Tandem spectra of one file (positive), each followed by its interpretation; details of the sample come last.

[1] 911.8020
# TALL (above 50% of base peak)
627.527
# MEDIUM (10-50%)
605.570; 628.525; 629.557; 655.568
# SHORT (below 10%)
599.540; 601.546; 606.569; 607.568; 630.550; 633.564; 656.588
Composition C57H108NaO6+; not identified further. A better scan would help confirm this. RT 29.2 min.

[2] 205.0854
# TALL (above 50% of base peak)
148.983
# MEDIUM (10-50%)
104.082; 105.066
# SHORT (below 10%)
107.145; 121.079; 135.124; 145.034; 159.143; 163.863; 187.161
Ion formula probably C12H13O3+. A better scan would help confirm this. Much of the strong signal is not assigned to this ion. RT 29.2 min.

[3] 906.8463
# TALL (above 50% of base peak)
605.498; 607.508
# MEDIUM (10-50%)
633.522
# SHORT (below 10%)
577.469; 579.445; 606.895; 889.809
Ion formula probably C57H112NO6+. Much of the strong signal is not assigned to this ion. RT 29.3 min.

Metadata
MS platform: LTQ Velos ETD
Study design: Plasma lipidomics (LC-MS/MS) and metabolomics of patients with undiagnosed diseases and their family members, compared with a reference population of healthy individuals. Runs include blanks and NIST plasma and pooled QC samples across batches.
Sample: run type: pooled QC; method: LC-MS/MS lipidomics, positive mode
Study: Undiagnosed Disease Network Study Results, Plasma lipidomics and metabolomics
